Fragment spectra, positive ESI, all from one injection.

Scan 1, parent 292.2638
98.060 : 100 C5H8NO+ | 72.081 : 65 C4H10N+ | 70.065 : 20 C4H8N+ | 112.076 : 16 C6H10NO+ | 69.070 : 12 C5H9+ | 81.070 : 11 C6H9+ | 86.096 : 11 C5H12N+ | 67.054 : 9 C5H7+ | 95.085 : 9 C7H11+ | 81.033 : 7 C5H5O+ | 292.265 : 6 C19H34NO+ precursor | 140.107 : 4 | 154.123 : 4 | 109.101 : 4 | 84.081 : 4 | 95.049 : 3 | 83.085 : 3 | 79.054 : 3 | 168.139 : 2 | 93.070 : 2 | 107.085 : 2 | 126.091 : 2 | 124.076 : 2 | 91.054 : 2 | 69.033 : 2 | 119.086 : 1 | 57.070 : 1 | 123.117 : 1
Identity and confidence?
A weak lead: FA 15:2 amide of pyrrolidine, C19H33NO, [M+H]+. Confidence 0.58. Eluted at 14.7 min.

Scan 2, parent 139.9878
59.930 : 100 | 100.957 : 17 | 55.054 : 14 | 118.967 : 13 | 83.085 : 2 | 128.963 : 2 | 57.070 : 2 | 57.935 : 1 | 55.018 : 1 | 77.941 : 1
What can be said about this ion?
Reads as inorganic or metal-containing ion. A better scan would help confirm this. Confidence 0.78. Eluted at 14.7 min.

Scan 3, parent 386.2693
135.044 : 100 C8H7O2+ | 72.081 : 73 C4H10N+ | 84.081 : 38 C5H10N+ | 70.065 : 27 C4H8N+ | 98.060 : 22 C5H8NO+ | 386.270 : 4 C24H36NO3+ precursor | 109.101 : 4 | 95.086 : 3 | 264.235 : 3 | 166.105 : 3 | 72.039 : 3 | 81.070 : 3 | 99.860 : 3 | 107.085 : 3 | 140.108 : 3 | 164.192 : 2
Which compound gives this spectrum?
[M+H]+ of C24H35NO3; a weak lead is O=C(CCCCCCCCCCC=Cc1ccc2c(c1)OCO2)N1CCCC1 or something close to it. Confidence 0.52. Eluted at 14.5 min.
Structure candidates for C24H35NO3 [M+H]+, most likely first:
0.43 O=C(CCCCCCCCCCC=Cc1ccc2c(c1)OCO2)N1CCCC1
0.57 other

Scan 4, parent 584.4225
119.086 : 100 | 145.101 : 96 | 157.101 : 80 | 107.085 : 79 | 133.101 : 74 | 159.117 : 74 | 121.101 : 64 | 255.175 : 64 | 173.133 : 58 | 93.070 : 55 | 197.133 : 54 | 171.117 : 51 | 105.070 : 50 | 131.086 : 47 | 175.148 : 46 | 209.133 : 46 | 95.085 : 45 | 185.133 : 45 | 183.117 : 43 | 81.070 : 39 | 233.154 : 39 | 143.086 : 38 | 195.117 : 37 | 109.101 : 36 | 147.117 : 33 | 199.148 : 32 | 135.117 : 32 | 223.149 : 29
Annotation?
By mass alone: 173.133 C13H17+, 171.117 C13H15+, 159.117 C12H15+, 157.101 C12H13+, 147.117 C11H15+, 145.101 C11H13+, 143.086 C11H11+, 135.117 C10H15+, 133.101 C10H13+, 131.086 C10H11+, 121.101 C9H13+, 119.086 C9H11+, 109.101 C8H13+, 107.085 C8H11+, 105.070 C8H9+, 95.085 C7H11+, 93.070 C7H9+, 81.070 C6H9+. Eluted at 14.6 min.

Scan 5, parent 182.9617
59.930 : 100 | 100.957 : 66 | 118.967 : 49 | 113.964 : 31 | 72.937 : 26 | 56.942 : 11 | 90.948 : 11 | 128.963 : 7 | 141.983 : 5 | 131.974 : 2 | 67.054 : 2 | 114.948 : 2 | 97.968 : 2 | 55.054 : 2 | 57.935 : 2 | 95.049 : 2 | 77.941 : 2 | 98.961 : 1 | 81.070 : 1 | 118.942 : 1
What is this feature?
Reads as inorganic or metal-containing ion. Confidence 0.80. Eluted at 14.7 min.

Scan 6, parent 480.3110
205.050 : 100 C11H9O4+ | 276.124 : 83 C15H18NO4+ | 98.060 : 65 C5H8NO+ | 165.055 : 47 C9H9O3+ | 70.065 : 24 C4H8N+ | 72.081 : 22 C4H10N+ | 126.091 : 14 C7H12NO+ | 206.154 : 7 C13H20NO+ | 234.113 : 7 C13H16NO3+ | 149.133 : 6 C11H17+ | 107.085 : 6 C8H11+ | 81.070 : 6 C6H9+ | 229.195 : 5 C17H25+ | 179.071 : 5 C10H11O3+ | 95.085 : 5 C7H11+ | 121.101 : 5 C9H13+ | 109.101 : 4 C8H13+ | 328.263 : 4 C22H34NO+ | 203.179 : 4 C15H23+ | 190.026 : 4 | 123.117 : 4 | 135.117 : 4 | 93.070 : 4 | 175.076 : 3 | 133.102 : 3 | 205.086 : 3 | 147.117 : 3 | 105.070 : 3
Best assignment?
Ion formula probably C30H42NO4+. Confidence 0.83. Eluted at 14.5 min.

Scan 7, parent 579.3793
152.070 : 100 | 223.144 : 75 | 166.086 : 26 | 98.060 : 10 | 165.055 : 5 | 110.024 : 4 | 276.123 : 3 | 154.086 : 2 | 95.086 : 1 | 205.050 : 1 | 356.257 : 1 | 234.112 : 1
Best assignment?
Ranked ion formulas (unconfirmed): C35H51N2O5+ (score 0.61, explains 100%). Assuming C35H51N2O5+: peaks explained: 223.144 C12H19N2O2+, 166.086 C9H12NO2+, 165.055 C9H9O3+, 152.070 C8H10NO2+, 98.060 C5H8NO+. Eluted at 14.6 min.

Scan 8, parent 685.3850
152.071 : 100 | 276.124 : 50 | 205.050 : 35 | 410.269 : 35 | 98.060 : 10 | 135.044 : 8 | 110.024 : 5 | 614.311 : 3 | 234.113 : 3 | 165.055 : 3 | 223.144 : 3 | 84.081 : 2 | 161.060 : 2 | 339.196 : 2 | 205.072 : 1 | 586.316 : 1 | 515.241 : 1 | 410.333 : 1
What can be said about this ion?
Ranked ion formulas (unconfirmed): C41H53N2O7+ (score 0.17, explains 96%); C33H57N4O9S+ (score 0.09, explains 100%). By mass alone: 152.071 C8H10NO2+, 98.060 C5H8NO+. Eluted at 14.7 min.

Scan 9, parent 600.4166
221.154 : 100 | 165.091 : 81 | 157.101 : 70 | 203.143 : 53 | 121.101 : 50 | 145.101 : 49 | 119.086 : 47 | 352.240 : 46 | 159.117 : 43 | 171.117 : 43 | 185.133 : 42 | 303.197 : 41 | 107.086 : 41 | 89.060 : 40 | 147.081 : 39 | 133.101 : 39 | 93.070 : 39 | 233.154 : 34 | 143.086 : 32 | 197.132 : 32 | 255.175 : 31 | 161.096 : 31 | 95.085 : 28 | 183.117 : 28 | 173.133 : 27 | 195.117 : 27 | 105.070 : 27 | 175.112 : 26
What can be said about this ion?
By mass alone: 173.133 C13H17+, 171.117 C13H15+, 165.091 C10H13O2+, 159.117 C12H15+, 157.101 C12H13+, 145.101 C11H13+, 143.086 C11H11+, 133.101 C10H13+, 121.101 C9H13+, 119.086 C9H11+, 107.086 C8H11+, 105.070 C8H9+, 95.085 C7H11+, 93.070 C7H9+, 89.060 C4H9O2+. Often a marker: 89.060 (polyethylene glycol unit); isomers are possible. Eluted at 14.5 min.

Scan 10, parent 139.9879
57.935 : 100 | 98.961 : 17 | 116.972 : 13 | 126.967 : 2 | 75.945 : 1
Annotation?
Reads as inorganic or metal-containing ion. Confidence 0.80. Eluted at 14.7 min.

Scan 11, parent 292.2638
98.060 : 100 C5H8NO+ | 72.081 : 72 C4H10N+ | 70.065 : 19 C4H8N+ | 112.076 : 8 C6H10NO+ | 81.070 : 7 C6H9+ | 69.070 : 7 C5H9+ | 95.085 : 6 C7H11+ | 67.054 : 6 C5H7+ | 140.107 : 5 C8H14NO+ | 86.096 : 5 C5H12N+ | 154.123 : 4 | 292.265 : 4 C19H34NO+ precursor | 109.101 : 3 | 168.139 : 2 | 83.085 : 2 | 79.054 : 2 | 84.081 : 2 | 126.091 : 2 | 69.033 : 2 | 93.070 : 2 | 123.117 : 2 | 166.123 : 1 | 180.139 : 1 | 121.101 : 1 | 182.154 : 1
Which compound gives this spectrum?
A weak lead: FA 15:2 amide of pyrrolidine, C19H33NO, [M+H]+. Confidence 0.58. Eluted at 14.7 min.

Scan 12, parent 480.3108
276.124 : 100 C15H18NO4+ | 165.055 : 100 C9H9O3+ | 205.050 : 93 C11H9O4+ | 98.060 : 62 C5H8NO+ | 72.081 : 43 C4H10N+ | 70.065 : 15 C4H8N+ | 126.091 : 12 C7H12NO+ | 203.180 : 11 C15H23+ | 229.196 : 10 C17H25+ | 328.264 : 9 C22H34NO+ | 147.117 : 7 C11H15+ | 81.070 : 5 C6H9+ | 173.133 : 5 C13H17+ | 121.101 : 5 C9H13+ | 123.117 : 4 | 95.085 : 4 | 149.133 : 4 | 161.060 : 4 | 480.309 : 4 C30H42NO4+ precursor | 109.101 : 4 | 381.242 : 3 | 133.101 : 3 | 107.086 : 3 | 135.117 : 3 | 272.201 : 3 | 93.070 : 3 | 191.070 : 3 | 190.026 : 3
Annotation?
Ion formula probably C30H42NO4+. Confidence 0.83. Eluted at 14.6 min.

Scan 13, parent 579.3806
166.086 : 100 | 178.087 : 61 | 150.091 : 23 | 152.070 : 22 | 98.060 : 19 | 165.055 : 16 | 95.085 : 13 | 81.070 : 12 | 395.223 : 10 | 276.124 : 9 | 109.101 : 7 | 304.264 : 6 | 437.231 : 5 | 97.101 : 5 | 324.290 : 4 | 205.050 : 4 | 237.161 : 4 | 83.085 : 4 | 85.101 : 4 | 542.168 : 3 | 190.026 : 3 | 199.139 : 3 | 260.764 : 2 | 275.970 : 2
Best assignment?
Ranked ion formulas (unconfirmed): C35H51N2O5+ (score 0.21, explains 95%). By mass alone: 166.086 C9H12NO2+, 152.070 C8H10NO2+, 150.091 C9H12NO+, 109.101 C8H13+, 98.060 C5H8NO+, 95.085 C7H11+, 81.070 C6H9+. Eluted at 14.5 min.

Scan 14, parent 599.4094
165.091 : 100 C10H13O2+ | 221.154 : 91 C14H21O2+ | 203.144 : 38 C14H19O+ | 147.081 : 31 C10H11O+ | 145.101 : 30 C11H13+ | 157.101 : 28 C12H13+ | 121.101 : 28 C9H13+ | 107.086 : 25 C8H11+ | 93.070 : 25 C7H9+ | 95.086 : 23 C7H11+ | 119.086 : 23 C9H11+ | 97.065 : 23 C6H9O+ | 151.076 : 20 C9H11O2+ | 181.123 : 20 C11H17O2+ | 171.117 : 20 C13H15+ | 139.112 : 18 C9H15O+ | 123.081 : 17 C8H11O+ | 197.133 : 15 C15H17+ | 137.096 : 15 C9H13O+ | 105.070 : 14 C8H9+ | 159.117 : 14 C12H15+ | 133.101 : 14 C10H13+ | 113.096 : 14 C7H13O+ | 209.133 : 13 C16H17+ | 163.112 : 13 C11H15O+ | 183.117 : 13 C14H15+ | 223.149 : 13 C17H19+ | 247.170 : 12 C16H23O2+
What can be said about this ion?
Ion formula probably C40H55O4+. Confidence 0.81. Eluted at 14.6 min.

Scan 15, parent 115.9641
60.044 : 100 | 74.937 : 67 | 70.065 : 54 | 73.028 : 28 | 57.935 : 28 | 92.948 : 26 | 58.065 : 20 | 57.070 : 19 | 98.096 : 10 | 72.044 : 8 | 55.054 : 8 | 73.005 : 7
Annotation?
Likely nickel adduct ion: NiC2H4NO+. Confidence 0.86. Eluted at 14.7 min.

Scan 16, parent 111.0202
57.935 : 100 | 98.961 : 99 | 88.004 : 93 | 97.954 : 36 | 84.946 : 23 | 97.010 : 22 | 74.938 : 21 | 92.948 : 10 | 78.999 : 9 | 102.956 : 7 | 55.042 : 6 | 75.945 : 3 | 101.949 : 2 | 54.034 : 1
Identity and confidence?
Reads as inorganic or metal-containing ion. Confidence 0.80. Eluted at 14.6 min.

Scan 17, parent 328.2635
98.061 : 100 C5H8NO+ | 72.081 : 67 C4H10N+ | 67.055 : 43 C5H7+ | 81.070 : 33 C6H9+ | 93.070 : 32 C7H9+ | 91.055 : 32 C7H7+ | 70.065 : 31 C4H8N+ | 79.055 : 29 C6H7+ | 119.086 : 24 C9H11+ | 95.086 : 22 C7H11+ | 105.071 : 20 C8H9+ | 133.102 : 17 C10H13+ | 107.086 : 16 C8H11+ | 131.087 : 15 | 124.077 : 13 C7H10NO+ | 121.102 : 12 C9H13+ | 126.092 : 11 C7H12NO+ | 145.102 : 10 | 117.071 : 9 C9H9+ | 109.102 : 8 C8H13+ | 150.092 : 8 | 133.066 : 8 | 69.070 : 8 C5H9+ | 147.081 : 8 | 152.108 : 7 | 164.109 : 7 | 138.092 : 7 | 159.118 : 7
What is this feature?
A weak lead: FA 18:5 amide of pyrrolidine, C22H33NO, [M+H]+. Confidence 0.70. Eluted at 14.5 min.

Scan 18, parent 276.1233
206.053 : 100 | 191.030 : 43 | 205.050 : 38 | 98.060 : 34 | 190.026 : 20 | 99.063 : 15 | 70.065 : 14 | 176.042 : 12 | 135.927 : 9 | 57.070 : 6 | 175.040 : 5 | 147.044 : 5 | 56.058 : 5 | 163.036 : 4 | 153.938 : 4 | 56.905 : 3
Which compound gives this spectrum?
Ion formula C15H18NO4+; adduct and structure open. Much of the strong signal is not assigned to this ion. Eluted at 14.5 min.

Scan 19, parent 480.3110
98.060 : 100 C5H8NO+ | 165.055 : 61 C9H9O3+ | 205.050 : 59 C11H9O4+ | 276.124 : 45 C15H18NO4+ | 70.065 : 25 C4H8N+ | 72.081 : 25 C4H10N+ | 234.113 : 14 C13H16NO3+ | 126.091 : 13 C7H12NO+ | 229.196 : 9 | 138.091 : 8 C8H12NO+ | 328.264 : 8 C22H34NO+ | 107.085 : 7 C8H11+ | 152.107 : 7 C9H14NO+ | 147.117 : 7 C11H15+ | 81.070 : 6 C6H9+ | 95.085 : 6 C7H11+ | 159.117 : 6 C12H15+ | 175.076 : 6 C11H11O2+ | 149.132 : 5 C11H17+ | 123.117 : 5 C9H15+ | 206.154 : 5 C13H20NO+ | 179.071 : 5 C10H11O3+ | 105.070 : 5 C8H9+ | 248.200 : 4 C16H26NO+ | 109.101 : 4 C8H13+ | 93.070 : 4 C7H9+ | 192.139 : 4 C12H18NO+ | 119.086 : 4 C9H11+
Annotation?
Ion formula probably C30H42NO4+. Confidence 0.83. Eluted at 14.5 min.

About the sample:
Organism or sample type: Piper
Acquired on: Orbitrap ID-X
Preparation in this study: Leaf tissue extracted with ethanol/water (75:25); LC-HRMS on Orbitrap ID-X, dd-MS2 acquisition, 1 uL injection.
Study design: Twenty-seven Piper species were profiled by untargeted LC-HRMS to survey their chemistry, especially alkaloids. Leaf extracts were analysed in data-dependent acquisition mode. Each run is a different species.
Extract: ethanol/water 75:25
Method: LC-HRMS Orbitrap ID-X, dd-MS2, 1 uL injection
Material: leaf
Dataset: Piper Plants LC-HRMS Screening
Keywords: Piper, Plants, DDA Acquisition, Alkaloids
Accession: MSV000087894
